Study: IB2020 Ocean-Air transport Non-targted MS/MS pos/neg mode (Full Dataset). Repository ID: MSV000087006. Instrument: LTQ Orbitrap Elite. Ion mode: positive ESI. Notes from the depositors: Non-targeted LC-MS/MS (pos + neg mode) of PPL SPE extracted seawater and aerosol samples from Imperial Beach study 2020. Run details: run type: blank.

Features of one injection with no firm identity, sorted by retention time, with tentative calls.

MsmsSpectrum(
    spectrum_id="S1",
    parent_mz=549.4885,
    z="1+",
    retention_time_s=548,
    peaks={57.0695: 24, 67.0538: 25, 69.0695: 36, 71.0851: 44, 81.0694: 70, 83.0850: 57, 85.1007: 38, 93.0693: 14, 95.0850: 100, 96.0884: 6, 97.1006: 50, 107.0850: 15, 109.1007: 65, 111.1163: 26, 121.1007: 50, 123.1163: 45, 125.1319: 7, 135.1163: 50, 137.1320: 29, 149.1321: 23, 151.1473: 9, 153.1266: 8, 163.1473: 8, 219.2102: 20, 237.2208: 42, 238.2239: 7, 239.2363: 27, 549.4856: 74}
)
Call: C35H65O4+; most likely C35H66O5 as [M+H-H2O]+. No structure assigned. Likely class: Glycerolipids.
Peaks:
549.4856 = C35H65O4+ (precursor)
239.2363 = C16H31O+
237.2208 = C16H29O+
219.2102 = C16H27+
163.1473 = C12H19+
153.1266 = C10H17O+
151.1473 = C11H19+
149.1321 = C11H17+
137.1320 = C10H17+
135.1163 = C10H15+
125.1319 = C9H17+
123.1163 = C9H15+
121.1007 = C9H13+
111.1163 = C8H15+
109.1007 = C8H13+
107.0850 = C8H11+
97.1006 = C7H13+
95.0850 = C7H11+
93.0693 = C7H9+
85.1007 = C6H13+
83.0850 = C6H11+
81.0694 = C6H9+
71.0851 = C5H11+
69.0695 = C5H9+
67.0538 = C5H7+
57.0695 = C4H9+

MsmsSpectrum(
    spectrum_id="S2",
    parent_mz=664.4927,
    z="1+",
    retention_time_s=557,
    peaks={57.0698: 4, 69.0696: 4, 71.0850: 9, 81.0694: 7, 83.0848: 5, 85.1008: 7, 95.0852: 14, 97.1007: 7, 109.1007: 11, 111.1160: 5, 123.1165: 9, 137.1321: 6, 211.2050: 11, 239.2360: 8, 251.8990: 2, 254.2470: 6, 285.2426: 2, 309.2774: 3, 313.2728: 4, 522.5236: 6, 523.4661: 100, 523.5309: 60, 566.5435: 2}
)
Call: The ion is C35H71NO8P+.

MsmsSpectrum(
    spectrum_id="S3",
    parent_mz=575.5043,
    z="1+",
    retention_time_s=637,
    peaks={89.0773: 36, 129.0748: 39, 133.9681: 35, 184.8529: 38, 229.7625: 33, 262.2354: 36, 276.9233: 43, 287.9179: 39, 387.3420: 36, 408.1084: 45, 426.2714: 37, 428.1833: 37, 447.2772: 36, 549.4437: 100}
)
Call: The ion is C37H67O4+. This scan alone may not settle the call.

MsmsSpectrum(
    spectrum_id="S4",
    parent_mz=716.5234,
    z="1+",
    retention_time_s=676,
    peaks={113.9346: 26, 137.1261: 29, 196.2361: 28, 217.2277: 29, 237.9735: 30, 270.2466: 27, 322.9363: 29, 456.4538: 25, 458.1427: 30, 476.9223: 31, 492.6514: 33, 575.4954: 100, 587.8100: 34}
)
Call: Best ion formula, uncertain: C39H75NO8P+.

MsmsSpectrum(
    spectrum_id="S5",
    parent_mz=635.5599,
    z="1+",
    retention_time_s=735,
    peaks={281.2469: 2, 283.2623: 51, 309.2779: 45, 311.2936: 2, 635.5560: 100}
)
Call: Candidate ion formulas, none certain: C40H75O5+ (score 0.32, explains 84%); C38H76NaO5+ (score 0.10, explains 84%).
